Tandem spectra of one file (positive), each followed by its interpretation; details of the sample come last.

{"id": "S1", "precursor_mz": 286.2125, "precursor_charge": "1+", "data": [[74.0971,1000,"C4H12N+"],[209.0613,255],[268.1568,164],[219.8817,157],[208.0583,135],[262.8522,108],[159.9695,95],[220.8838,94],[57.0705,82,"C4H9+"],[221.9984,80],[113.9639,80],[252.8671,68],[230.8686,67],[206.8624,65],[131.9742,58],[141.9588,56],[114.0916,54,"C6H12NO+"],[155.9749,53],[248.8787,49],[202.8734,44]]}
Best ion formula, uncertain: C14H28N3O3+. A better scan would help confirm this. (p = 0.79). Elutes at 2.0 min.

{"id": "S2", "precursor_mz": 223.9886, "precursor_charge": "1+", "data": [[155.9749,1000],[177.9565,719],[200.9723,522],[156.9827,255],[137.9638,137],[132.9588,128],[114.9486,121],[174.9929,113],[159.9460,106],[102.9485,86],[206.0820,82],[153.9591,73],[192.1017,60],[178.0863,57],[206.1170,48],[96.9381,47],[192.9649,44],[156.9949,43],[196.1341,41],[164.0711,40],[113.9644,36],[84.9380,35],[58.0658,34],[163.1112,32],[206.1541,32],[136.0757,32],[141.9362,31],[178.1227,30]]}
Likely inorganic or metal-containing ion. (p = 0.80). Elutes at 1.8 min.

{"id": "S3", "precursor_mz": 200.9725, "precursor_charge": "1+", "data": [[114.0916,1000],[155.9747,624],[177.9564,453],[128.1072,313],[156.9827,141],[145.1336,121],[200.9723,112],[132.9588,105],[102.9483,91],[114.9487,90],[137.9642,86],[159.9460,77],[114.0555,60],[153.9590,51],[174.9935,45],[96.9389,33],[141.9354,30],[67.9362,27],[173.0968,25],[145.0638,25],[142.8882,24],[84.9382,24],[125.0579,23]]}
Likely inorganic or metal-containing ion. (p = 0.65). Elutes at 2.1 min.

{"id": "S4", "precursor_mz": 152.1071, "precursor_charge": "1+", "data": [[152.1070,1000,"C9H14NO+ precursor"],[92.9006,842],[124.1123,461,"C8H14N+ (loss of CO)"],[69.0705,444,"C5H9+ (loss of C4H5NO)"],[96.0812,376,"C6H10N+ (loss of C3H4O)"],[133.9271,319],[67.0549,312,"C5H7+ (loss of C4H7NO)"],[124.0760,215,"C7H10NO+ (loss of C2H4)"],[68.0501,134,"C4H6N+ (loss of C5H8O)"],[56.0502,126,"C3H6N+ (loss of C6H8O)"],[82.0658,121,"C5H8N+ (loss of C4H6O)"],[110.9111,111],[84.0813,109,"C5H10N+ (loss of C4H4O)"],[79.0548,105,"C6H7+ (loss of C3H7NO)"],[110.0969,103,"C7H12N+ (loss of C2H2O)"],[81.0704,93,"C6H9+ (loss of C3H5NO)"],[129.0209,70],[96.0450,68,"C5H6NO+ (loss of C4H8)"],[109.1016,67,"C8H13+ (loss of HNCO)"],[95.0496,66,"C6H7O+ (loss of C3H7N)"],[84.0451,61,"C4H6NO+ (loss of C5H8)"],[110.0606,52,"C6H8NO+ (loss of C3H6)"],[111.9689,51],[58.0657,46,"C3H8N+ (loss of C6H6O)"],[70.0657,46,"C4H8N+ (loss of C5H6O)"],[55.0549,44,"C4H7+ (loss of C5H7NO)"],[107.0856,43,"C8H11+ (loss of CH3NO)"],[134.0965,42,"C9H12N+ (loss of H2O)"]]}
Ion formula C9H14NO+; adduct and structure open. (p = 1.00). Elutes at 1.8 min.

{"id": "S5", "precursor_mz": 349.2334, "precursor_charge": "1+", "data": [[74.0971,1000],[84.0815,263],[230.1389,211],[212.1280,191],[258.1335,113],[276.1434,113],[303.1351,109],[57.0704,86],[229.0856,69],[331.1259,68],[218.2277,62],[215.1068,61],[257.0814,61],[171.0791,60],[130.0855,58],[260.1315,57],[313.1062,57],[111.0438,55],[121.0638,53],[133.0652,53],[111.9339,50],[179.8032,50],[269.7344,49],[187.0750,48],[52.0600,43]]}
Fragments with one fitting formula: 84.0815 C5H10N+, 74.0971 C4H12N+, 57.0704 C4H9+. Possible markers: 84.0815 (lysine or pipecolate immonium). Formula candidates: C16H33N2O6+ (38% of fragment height). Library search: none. Elutes at 2.1 min.

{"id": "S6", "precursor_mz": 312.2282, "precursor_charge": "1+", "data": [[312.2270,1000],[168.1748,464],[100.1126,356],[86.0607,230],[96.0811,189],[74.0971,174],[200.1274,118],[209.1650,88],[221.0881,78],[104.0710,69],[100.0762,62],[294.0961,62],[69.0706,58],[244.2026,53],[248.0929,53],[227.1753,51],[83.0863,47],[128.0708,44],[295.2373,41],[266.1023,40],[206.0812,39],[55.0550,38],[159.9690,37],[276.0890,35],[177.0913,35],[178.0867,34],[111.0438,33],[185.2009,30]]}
Fragments with one fitting formula: 168.1748 C11H22N+, 128.0708 C6H10NO2+, 104.0710 C4H10NO2+, 100.1126 C6H14N+, 100.0762 C5H10NO+, 96.0811 C6H10N+, 86.0607 C4H8NO+, 74.0971 C4H12N+. Formula candidates: C16H30N3O3+ (65% of fragment height). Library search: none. Elutes at 2.1 min.

{"id": "S7", "precursor_mz": 342.2388, "precursor_charge": "1+", "data": [[194.1176,1000,"C11H16NO2+"],[212.1283,770,"C11H18NO3+"],[152.1069,483,"C9H14NO+"],[131.1180,386,"C6H15N2O+"],[114.0915,282,"C6H12NO+"],[176.1071,183,"C11H14NO+"],[98.0605,128,"C5H8NO+"],[342.2369,116,"C17H32N3O4+ precursor"],[306.0956,89],[110.0601,76,"C6H8NO+"],[324.1108,66],[96.0816,54,"C6H10N+"],[323.1340,44],[268.0762,42]]}
Ion C17H32N3O4+, likely [M+H]+ of C17H31N3O4; structure open. (p = 0.74). Elutes at 1.9 min.

{"id": "S8", "precursor_mz": 209.1261, "precursor_charge": "1+", "data": [[209.1269,1000,"C9H18N2NaO2+ precursor"],[96.0814,201,"C6H10N+"],[69.0705,82,"C5H9+"],[113.1078,65,"C6H13N2+ (loss of C3H5NaO2)"],[186.9075,63],[135.0810,60,"C9H11O+ (loss of H7N2NaO)"],[124.0767,53,"C7H10NO+ (loss of C2H8NNaO)"],[191.1189,52],[113.9641,47],[203.9391,46],[121.0654,44,"C8H9O+ (loss of CH9N2NaO)"],[59.0227,37],[69.0341,33,"C4H5O+"]]}
Ion C9H18N2NaO2+, likely [M+Na]+ of C9H18N2O2; structure open. Another ion of the same compound would help confirm this. (p = 0.90). Elutes at 1.7 min.

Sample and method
Source given for the study: environmental samples
MS platform: Q Exactive
Preparation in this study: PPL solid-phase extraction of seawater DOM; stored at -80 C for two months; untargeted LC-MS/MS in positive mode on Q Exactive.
Method: LC-MS/MS positive mode, Q Exactive
Setting: shipboard incubation experiment
Material: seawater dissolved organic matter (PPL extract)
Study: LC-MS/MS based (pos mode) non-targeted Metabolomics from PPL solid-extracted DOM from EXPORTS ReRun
Keywords: dom, EXPORTS, Marine Metabolomics
MassIVE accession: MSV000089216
